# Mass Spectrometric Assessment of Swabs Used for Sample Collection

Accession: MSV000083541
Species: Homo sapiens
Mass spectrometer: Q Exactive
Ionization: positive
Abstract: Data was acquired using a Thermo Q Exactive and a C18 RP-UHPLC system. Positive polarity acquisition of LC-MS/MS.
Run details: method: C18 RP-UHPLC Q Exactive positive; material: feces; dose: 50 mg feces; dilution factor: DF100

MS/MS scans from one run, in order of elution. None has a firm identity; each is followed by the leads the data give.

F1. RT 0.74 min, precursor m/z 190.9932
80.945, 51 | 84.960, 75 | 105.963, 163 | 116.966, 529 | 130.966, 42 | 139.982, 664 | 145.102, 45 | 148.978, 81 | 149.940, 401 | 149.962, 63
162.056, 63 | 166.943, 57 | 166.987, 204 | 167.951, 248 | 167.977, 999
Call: Reads as inorganic or metal-containing ion. Estimated probability 0.80.

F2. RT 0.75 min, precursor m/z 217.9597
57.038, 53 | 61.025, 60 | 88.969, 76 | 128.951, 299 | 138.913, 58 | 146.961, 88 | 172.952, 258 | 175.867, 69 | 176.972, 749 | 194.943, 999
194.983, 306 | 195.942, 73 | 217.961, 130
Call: Reads as inorganic or metal-containing ion. Estimated probability 0.80.

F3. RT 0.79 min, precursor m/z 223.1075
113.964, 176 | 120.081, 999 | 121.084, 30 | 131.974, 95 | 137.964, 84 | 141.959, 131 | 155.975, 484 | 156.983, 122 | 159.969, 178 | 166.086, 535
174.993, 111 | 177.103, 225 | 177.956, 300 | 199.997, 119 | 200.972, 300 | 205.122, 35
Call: The ion is C11H15N2O3+. A better scan would help confirm this. Some main peaks are unassigned, so the spectrum may be mixed.

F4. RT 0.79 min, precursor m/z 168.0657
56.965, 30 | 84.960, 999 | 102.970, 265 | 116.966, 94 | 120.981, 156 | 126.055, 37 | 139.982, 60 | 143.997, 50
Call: Reads as calcium adduct ion (CaC2H14N3O3+). Estimated probability 0.68.

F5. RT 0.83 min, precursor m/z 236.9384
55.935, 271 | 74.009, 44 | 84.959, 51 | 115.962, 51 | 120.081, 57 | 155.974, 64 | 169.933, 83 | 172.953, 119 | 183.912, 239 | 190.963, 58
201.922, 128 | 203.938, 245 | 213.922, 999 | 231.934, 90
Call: Reads as inorganic or metal-containing ion. Estimated probability 0.80.

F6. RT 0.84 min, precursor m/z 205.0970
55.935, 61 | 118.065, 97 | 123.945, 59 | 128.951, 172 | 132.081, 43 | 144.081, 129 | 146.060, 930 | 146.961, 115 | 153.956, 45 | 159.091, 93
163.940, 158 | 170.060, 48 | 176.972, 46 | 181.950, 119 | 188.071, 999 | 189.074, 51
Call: [M+H]+ of C11H12N2O2, probably Tryptophan, NC(Cc1c[nH]c2ccccc12)C(=O)O. Class: Indoles and derivatives. Estimated probability 0.83.
Annotated peaks: m/z 118.065 C8H8N+ (*c1c[nH]c2ccccc12); m/z 132.081 C9H10N+ (*Cc1c[nH]c2ccccc12); m/z 144.081 C10H10N+; m/z 146.060 C9H8NO+; m/z 159.091 C10H11N2+ tryptophan immonium; m/z 170.060 C11H8NO+; m/z 188.071 C11H10NO2+
Ranked candidates for C11H12N2O2 [M+H]+: Tryptophan, NC(Cc1c[nH]c2ccccc12)C(=O)O (0.83); something else (0.17)

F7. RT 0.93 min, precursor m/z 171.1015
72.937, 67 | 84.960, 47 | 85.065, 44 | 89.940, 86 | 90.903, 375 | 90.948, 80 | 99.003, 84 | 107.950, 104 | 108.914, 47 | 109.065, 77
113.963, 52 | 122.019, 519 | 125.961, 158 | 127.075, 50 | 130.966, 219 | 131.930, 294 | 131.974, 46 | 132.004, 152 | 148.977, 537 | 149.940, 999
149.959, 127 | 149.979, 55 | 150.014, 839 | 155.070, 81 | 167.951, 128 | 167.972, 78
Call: The ion is C9H15O3+. A better scan would help confirm this. Some main peaks are unassigned, so the spectrum may be mixed.

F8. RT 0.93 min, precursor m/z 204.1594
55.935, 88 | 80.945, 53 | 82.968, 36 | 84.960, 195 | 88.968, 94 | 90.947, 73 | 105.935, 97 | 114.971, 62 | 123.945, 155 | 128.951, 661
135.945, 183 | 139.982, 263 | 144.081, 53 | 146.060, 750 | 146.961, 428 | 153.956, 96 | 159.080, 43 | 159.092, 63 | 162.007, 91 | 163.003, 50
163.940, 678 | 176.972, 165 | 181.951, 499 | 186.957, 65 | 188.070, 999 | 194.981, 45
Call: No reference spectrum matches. No confident formula.

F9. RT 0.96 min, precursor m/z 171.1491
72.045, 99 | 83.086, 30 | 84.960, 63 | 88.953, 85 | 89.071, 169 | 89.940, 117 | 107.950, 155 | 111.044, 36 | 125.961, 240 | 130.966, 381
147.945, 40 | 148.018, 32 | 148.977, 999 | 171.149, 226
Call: Tentative composition C9H19N2O+. Some main peaks are unassigned, so the spectrum may be mixed.

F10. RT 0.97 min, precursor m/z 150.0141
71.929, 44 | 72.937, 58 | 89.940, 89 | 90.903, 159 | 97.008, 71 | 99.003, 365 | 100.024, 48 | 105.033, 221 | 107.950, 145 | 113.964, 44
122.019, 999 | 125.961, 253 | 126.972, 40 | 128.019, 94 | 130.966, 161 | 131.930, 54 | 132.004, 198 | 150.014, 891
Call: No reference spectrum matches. No confident formula. Neutral losses: H2O to 132.004, CO to 122.019.

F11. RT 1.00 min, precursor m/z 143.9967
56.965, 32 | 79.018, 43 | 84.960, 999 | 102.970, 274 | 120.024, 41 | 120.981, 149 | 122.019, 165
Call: Reads as inorganic or metal-containing ion. Estimated probability 0.80.

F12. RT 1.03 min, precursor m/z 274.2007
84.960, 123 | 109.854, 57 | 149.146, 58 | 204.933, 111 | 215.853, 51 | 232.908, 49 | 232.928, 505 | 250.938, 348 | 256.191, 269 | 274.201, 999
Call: The ion is C14H28NO4+. A better scan would help confirm this.

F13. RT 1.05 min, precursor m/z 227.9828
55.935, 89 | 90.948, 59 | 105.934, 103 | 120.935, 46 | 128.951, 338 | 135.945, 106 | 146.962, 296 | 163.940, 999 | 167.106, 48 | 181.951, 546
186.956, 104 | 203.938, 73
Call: Reads as inorganic or metal-containing ion. Estimated probability 0.80.

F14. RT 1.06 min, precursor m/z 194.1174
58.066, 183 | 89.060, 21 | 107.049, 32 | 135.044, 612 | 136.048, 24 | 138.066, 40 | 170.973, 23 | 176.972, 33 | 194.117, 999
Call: Tentatively (4-carboxyphenyl)methyl-trimethylazanium, C[N+](C)(C)Cc1ccc(C(=O)O)cc1 or a related isomer (C11H16NO2, [M]+). Estimated probability 0.52.
Annotated peaks: m/z 58.066 C3H8N+; m/z 107.049 C7H7O+; m/z 135.044 C8H7O2+; m/z 194.117 C11H16NO2+ (precursor)
Ranked candidates for C11H16NO2 [M]+: (4-carboxyphenyl)methyl-trimethylazanium, C[N+](C)(C)Cc1ccc(C(=O)O)cc1 (0.34); (3-carboxyphenyl)methyl-trimethylazanium, C[N+](C)(C)Cc1cccc(C(=O)O)c1 (0.06); something else (0.60)

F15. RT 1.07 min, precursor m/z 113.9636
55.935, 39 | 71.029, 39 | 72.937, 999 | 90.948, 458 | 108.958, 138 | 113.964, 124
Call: Reads as iron adduct ion (FeC2H4NO+). Estimated probability 0.97.

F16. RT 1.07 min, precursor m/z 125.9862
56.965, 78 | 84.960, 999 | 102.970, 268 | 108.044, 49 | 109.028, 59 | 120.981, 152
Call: Reads as calcium adduct ion (CaC3H4NO2+). Estimated probability 0.65.

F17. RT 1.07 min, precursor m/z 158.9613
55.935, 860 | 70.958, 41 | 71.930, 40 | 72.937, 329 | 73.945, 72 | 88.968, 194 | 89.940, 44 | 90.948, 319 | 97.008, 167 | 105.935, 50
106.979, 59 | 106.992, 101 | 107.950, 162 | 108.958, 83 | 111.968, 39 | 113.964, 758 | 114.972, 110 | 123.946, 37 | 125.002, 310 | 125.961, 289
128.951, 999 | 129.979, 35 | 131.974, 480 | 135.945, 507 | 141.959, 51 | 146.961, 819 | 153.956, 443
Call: Reads as inorganic or metal-containing ion. Estimated probability 0.80.

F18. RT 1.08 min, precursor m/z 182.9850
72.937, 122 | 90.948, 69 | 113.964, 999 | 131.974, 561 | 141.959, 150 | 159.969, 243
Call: Reads as inorganic or metal-containing ion. Estimated probability 0.80.

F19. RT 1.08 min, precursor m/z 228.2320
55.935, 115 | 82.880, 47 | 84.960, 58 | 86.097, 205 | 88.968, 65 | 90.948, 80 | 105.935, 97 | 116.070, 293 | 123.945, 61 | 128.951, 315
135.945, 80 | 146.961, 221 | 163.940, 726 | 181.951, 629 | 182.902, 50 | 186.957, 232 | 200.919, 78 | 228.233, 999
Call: C14H30NO+; most likely C14H30NO as [M]+. No structure assigned. Some main peaks are unassigned, so the spectrum may be mixed.
